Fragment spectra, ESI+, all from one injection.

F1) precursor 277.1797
57.0706:100[C4H9+ (piece *C(C)(C)C)] 81.0704:4 137.0599:18[C8H9O2+] 147.0441:94[C9H7O2+ coumaroyl acylium] 165.0547:90[C9H9O3+] 203.1066:22[C13H15O2+ (C4H10O lost)] 221.1172:23[C13H17O3+ (piece *c1cc(C=CC(=O)O)cc(C(C)(C)C)c1O)] 259.1688:5
Assignment: [M+H]+ of C17H24O3, probably 3,5-Di-tert-butyl-4-hydroxycinnamic acid, (E)-, CC(C)(C)c1cc(C=CC(=O)O)cc(C(C)(C)C)c1O. Class: Cinnamic acids and derivatives. Estimated probability 0.70. Observed at 9.7 min.
Ranked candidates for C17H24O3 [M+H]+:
3,5-Di-tert-butyl-4-hydroxycinnamic acid, (E)-, CC(C)(C)c1cc(C=CC(=O)O)cc(C(C)(C)C)c1O 0.70
6,8-ditert-butyl-2-hydroxy-2,3-dihydrochromen-4-one, CC(C)(C)c1cc2c(c(C(C)(C)C)c1)OC(O)CC2=O 0.04
none of these 0.26

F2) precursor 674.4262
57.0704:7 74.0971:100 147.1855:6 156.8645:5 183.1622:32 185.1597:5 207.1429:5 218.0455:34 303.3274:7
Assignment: Tentative formulas, best first: C38H60NO9+ (67% of fragment height). The first would be C38H59NO9 as [M+H]+. Assuming C38H60NO9+: fragment formulas: 218.0455 C11H8NO4+, 74.0971 C4H12N+, 57.0704 C4H9+. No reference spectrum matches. Observed at 9.7 min.

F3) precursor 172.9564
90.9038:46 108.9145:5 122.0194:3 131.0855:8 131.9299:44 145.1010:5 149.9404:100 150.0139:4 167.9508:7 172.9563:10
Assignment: Reads as inorganic or metal-containing ion. Estimated probability 0.80. Observed at 9.6 min.

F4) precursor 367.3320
57.0707:12[C4H9+] 74.0970:100[C4H12N+] 107.0862:3 170.1181:9[C9H16NO2+] 303.3268:5
Assignment: Ion formula probably C22H43N2O2+. Estimated probability 0.68. Observed at 9.8 min.
Ranked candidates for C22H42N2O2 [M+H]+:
N',N'-diethyloctadec-9-enediamide, CCN(CC)C(=O)CCCCCCCC=CCCCCCCCC(N)=O 0.09
none of these 0.91

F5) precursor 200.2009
50.0489:1 55.0550:1 57.0706:11[C4H9+] 69.0705:2[C5H9+] 71.0498:1[C4H7O+] 71.0862:5[C5H11+] 74.0606:6[C3H8NO+] 83.0861:1[C6H11+] 85.1017:1[C6H13+] 86.0605:1 88.0762:22[C4H10NO+] 95.0860:1 97.1016:1 100.0760:1[C5H10NO+] 102.0917:12[C5H12NO+ (C7H14 lost)] 116.1072:4[C6H14NO+ (C6H12 lost)] 130.1227:1[C7H16NO+ (C5H10 lost)] 200.2007:100[C12H26NO+ (precursor)]
Assignment: [M+H]+ of C12H25NO; probably Dodecanamide, CCCCCCCCCCCC(N)=O or a near isomer. Class: Fatty Acyls. Estimated probability 0.76. Observed at 9.7 min.
Ranked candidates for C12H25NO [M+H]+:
Dodecanamide, CCCCCCCCCCCC(N)=O 0.76
none of these 0.24

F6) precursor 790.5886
57.0343:10[C3H5O+] 59.0499:100[C3H7O+] 74.0969:12 117.0913:21[C6H13O2+] 175.1331:3 218.2288:11 303.3217:3
Assignment: [M+NH4]+ of C39H80O14, probably CC(O)COC(C)COC(C)COC(C)COC(C)COC(C)COC(C)COC(C)COC(C)COC(C)COC(C)COC(C)COC(C)CO. Class: Organooxygen compounds. Estimated probability 0.75. Observed at 9.6 min.
Ranked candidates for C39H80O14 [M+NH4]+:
CC(O)COC(C)COC(C)COC(C)COC(C)COC(C)COC(C)COC(C)COC(C)COC(C)COC(C)COC(C)COC(C)CO 0.75
none of these 0.25

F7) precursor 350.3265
57.0706:12[C4H9+] 61.9222:6 62.0608:6 74.0970:100 96.0780:7 132.0553:32 132.8708:6 234.1672:5 303.3340:7
Assignment: Ion formula probably C19H44NO4+. The call may need more than this one scan. Estimated probability 0.78. Observed at 9.6 min.

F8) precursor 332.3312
58.0658:35[C3H8N+] 67.0547:3 81.0702:5[C6H9+] 83.0856:3 91.0547:88[C7H7+] 95.0860:3 218.1860:13 218.2121:5 240.2686:36[C16H34N+ (C7H8 lost)] 303.3203:4 332.3311:100[C23H42N+ (precursor)]
Assignment: [M]+ of C23H42N; probably Benzyl-dimethyl-tetradecylammonium, CCCCCCCCCCCCCC[N+](C)(C)Cc1ccccc1 or a near isomer. Class: Benzene and substituted derivatives. Estimated probability 0.78. Observed at 9.7 min.
Ranked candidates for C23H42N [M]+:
Benzyl-dimethyl-tetradecylammonium, CCCCCCCCCCCCCC[N+](C)(C)Cc1ccccc1 0.78
none of these 0.22

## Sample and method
Source given for the study: environmental samples
Instrument: Q Exactive
Preparation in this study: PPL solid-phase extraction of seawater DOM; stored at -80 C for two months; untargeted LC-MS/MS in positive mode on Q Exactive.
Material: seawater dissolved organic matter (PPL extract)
Method: LC-MS/MS positive mode, Q Exactive
Setting: CTD cast seawater
Title: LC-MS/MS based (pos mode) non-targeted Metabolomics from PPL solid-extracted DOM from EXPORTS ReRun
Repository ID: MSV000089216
